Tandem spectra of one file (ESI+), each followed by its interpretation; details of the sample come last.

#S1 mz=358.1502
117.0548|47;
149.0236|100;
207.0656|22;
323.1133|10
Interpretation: Low-mass fragments fit 117.0548 C5H9O3+. Retention 6.5 min.

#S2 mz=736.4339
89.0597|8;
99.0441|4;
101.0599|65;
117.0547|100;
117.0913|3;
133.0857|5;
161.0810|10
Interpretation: Low-mass fragments fit 117.0547 C5H9O3+, 101.0599 C5H9O2+, 89.0597 C4H9O2+. Retention 6.7 min.

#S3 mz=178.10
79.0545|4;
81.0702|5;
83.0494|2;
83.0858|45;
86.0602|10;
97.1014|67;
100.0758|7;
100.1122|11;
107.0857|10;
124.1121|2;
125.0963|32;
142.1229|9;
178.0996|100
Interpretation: Low-mass fragments fit 142.1229 C8H16NO+, 125.0963 C8H13O+, 107.0857 C8H11+, 100.1122 C6H14N+, 100.0758 C5H10NO+, 97.1014 C7H13+, 86.0602 C4H8NO+, 83.0858 C6H11+. Retention 6.6 min.

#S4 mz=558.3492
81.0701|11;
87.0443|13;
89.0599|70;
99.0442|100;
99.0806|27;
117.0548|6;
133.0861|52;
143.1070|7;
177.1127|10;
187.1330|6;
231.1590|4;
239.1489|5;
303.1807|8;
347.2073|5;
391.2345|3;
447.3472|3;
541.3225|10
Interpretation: Low-mass fragments fit 143.1070 C8H15O2+, 133.0861 C6H13O3+, 117.0548 C5H9O3+, 99.0806 C6H11O+, 99.0442 C5H7O2+, 89.0599 C4H9O2+, 87.0443 C4H7O2+, 81.0701 C6H9+. Possible markers: 133.0861 (polyethylene glycol unit), 89.0599 (polyethylene glycol unit). Retention 6.6 min.

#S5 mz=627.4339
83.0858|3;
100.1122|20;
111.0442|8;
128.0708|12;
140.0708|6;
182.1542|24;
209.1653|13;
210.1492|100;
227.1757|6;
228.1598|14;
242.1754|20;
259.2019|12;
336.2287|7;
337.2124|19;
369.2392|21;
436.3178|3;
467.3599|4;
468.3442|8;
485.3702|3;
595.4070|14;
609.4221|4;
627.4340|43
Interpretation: Low-mass fragments fit 140.0708 C7H10NO2+, 128.0708 C6H10NO2+, 111.0442 C6H7O2+, 100.1122 C6H14N+. Retention 6.7 min.

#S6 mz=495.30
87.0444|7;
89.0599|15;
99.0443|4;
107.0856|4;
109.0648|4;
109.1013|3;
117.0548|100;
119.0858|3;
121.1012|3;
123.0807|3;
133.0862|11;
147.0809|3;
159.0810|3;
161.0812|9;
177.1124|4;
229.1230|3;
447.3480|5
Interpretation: Low-mass fragments fit 133.0862 C6H13O3+, 117.0548 C5H9O3+, 89.0599 C4H9O2+, 87.0444 C4H7O2+. Retention 6.6 min.

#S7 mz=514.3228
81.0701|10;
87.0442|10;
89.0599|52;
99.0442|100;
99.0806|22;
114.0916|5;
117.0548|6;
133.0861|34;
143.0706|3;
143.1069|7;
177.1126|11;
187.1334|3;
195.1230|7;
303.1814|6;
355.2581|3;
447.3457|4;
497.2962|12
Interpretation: Low-mass fragments fit 143.1069 C8H15O2+, 133.0861 C6H13O3+, 117.0548 C5H9O3+, 114.0916 C6H12NO+, 99.0806 C6H11O+, 99.0442 C5H7O2+, 89.0599 C4H9O2+, 87.0442 C4H7O2+, 81.0701 C6H9+. Possible markers: 133.0861 (polyethylene glycol unit), 89.0599 (polyethylene glycol unit). Retention 6.5 min.

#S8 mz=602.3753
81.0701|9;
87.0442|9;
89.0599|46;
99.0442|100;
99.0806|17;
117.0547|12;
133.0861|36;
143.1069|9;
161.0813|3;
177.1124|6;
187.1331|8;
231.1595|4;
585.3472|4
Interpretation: Low-mass fragments fit 143.1069 C8H15O2+, 133.0861 C6H13O3+, 117.0547 C5H9O3+, 99.0806 C6H11O+, 99.0442 C5H7O2+, 89.0599 C4H9O2+, 87.0442 C4H7O2+, 81.0701 C6H9+. Possible markers: 133.0861 (polyethylene glycol unit), 89.0599 (polyethylene glycol unit). Retention 6.8 min.

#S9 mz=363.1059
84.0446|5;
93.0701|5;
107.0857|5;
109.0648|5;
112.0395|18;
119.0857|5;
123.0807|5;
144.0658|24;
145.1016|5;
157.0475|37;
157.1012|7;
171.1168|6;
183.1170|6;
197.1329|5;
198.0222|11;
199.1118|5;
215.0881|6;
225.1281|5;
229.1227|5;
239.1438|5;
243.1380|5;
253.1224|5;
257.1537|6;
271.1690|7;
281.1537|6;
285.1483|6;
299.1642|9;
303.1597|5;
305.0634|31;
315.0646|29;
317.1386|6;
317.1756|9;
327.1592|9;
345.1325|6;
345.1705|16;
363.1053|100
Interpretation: Low-mass fragments fit 171.1168 C13H15+, 157.1012 C12H13+, 145.1016 C11H13+, 144.0658 C6H10NO3+, 123.0807 C8H11O+, 119.0857 C9H11+, 112.0395 C5H6NO2+, 109.0648 C7H9O+, 107.0857 C8H11+, 93.0701 C7H9+, 84.0446 C4H6NO+. Retention 6.5 min.

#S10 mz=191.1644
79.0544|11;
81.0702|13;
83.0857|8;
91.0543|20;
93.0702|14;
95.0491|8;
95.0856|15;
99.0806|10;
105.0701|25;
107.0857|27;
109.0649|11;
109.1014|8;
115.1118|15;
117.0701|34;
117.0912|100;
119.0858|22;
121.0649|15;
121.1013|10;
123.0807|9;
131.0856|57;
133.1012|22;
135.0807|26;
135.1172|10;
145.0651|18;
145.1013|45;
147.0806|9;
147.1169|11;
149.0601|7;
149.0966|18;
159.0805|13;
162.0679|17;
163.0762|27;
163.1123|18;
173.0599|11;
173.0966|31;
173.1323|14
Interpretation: Low-mass fragments fit 117.0912 C6H13O2+, 115.1118 C7H15O+. Retention 6.7 min.

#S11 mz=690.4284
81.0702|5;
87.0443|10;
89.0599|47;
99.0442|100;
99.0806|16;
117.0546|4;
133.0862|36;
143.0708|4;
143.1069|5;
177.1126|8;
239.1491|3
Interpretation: Low-mass fragments fit 133.0862 C6H13O3+, 99.0806 C6H11O+, 99.0442 C5H7O2+, 89.0599 C4H9O2+, 87.0443 C4H7O2+, 81.0702 C6H9+. Possible markers: 133.0862 (polyethylene glycol unit), 89.0599 (polyethylene glycol unit). Retention 6.8 min.

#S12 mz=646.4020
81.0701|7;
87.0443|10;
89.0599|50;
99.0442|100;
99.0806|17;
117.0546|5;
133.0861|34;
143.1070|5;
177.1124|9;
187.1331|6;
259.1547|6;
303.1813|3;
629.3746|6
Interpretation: Low-mass fragments fit 143.1070 C8H15O2+, 133.0861 C6H13O3+, 99.0806 C6H11O+, 99.0442 C5H7O2+, 89.0599 C4H9O2+, 87.0443 C4H7O2+, 81.0701 C6H9+. Possible markers: 133.0861 (polyethylene glycol unit), 89.0599 (polyethylene glycol unit). Retention 6.7 min.

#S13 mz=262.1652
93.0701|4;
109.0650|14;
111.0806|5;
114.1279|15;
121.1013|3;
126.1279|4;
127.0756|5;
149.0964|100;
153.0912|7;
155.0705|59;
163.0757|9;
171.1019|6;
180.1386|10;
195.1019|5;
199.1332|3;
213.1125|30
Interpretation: Low-mass fragments fit 171.1019 C9H15O3+, 127.0756 C7H11O2+, 114.1279 C7H16N+, 111.0806 C7H11O+. Retention 6.5 min.

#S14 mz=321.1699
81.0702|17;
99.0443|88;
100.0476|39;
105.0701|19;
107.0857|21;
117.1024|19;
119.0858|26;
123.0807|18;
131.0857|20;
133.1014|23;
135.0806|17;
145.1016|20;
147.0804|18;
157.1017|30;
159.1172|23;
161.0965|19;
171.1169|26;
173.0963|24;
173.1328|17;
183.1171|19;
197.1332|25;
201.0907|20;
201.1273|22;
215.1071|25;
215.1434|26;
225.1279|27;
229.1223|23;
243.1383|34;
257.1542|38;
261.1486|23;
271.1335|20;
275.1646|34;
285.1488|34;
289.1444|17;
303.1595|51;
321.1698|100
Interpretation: Low-mass fragments fit 173.1328 C13H17+, 171.1169 C13H15+, 159.1172 C12H15+, 157.1017 C12H13+, 145.1016 C11H13+, 135.0806 C9H11O+, 133.1014 C10H13+, 131.0857 C10H11+, 123.0807 C8H11O+, 119.0858 C9H11+, 117.1024 C5H13N2O+, 107.0857 C8H11+, 105.0701 C8H9+, 99.0443 C5H7O2+, 81.0702 C6H9+. Retention 6.5 min.

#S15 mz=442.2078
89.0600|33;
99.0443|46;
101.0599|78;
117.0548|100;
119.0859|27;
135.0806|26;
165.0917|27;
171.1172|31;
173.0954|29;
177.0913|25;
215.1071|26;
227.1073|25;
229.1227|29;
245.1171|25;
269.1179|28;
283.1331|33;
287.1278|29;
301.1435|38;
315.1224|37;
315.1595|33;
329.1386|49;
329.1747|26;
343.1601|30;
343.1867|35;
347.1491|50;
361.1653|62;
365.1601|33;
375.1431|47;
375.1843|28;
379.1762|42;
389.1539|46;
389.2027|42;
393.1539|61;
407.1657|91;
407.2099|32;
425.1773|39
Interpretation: Low-mass fragments fit 171.1172 C13H15+, 165.0917 C10H13O2+, 135.0806 C9H11O+, 119.0859 C9H11+, 117.0548 C5H9O3+, 101.0599 C5H9O2+, 99.0443 C5H7O2+, 89.0600 C4H9O2+. Possible markers: 89.0600 (polyethylene glycol unit). Retention 6.7 min.

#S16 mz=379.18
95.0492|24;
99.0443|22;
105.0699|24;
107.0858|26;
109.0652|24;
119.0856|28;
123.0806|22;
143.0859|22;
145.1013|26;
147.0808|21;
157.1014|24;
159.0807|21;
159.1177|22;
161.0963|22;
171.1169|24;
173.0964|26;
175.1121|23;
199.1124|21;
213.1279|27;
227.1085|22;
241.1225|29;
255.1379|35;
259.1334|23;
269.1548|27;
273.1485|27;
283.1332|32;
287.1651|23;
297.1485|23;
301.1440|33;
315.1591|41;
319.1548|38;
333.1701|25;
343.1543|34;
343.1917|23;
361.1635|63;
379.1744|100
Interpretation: Reads as calcium adduct ion (CaC16H34NO4Cl+). Estimated probability 0.55. Retention 6.8 min.

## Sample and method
Source given for the study: environmental samples
Mass spectrometer: Q Exactive
Preparation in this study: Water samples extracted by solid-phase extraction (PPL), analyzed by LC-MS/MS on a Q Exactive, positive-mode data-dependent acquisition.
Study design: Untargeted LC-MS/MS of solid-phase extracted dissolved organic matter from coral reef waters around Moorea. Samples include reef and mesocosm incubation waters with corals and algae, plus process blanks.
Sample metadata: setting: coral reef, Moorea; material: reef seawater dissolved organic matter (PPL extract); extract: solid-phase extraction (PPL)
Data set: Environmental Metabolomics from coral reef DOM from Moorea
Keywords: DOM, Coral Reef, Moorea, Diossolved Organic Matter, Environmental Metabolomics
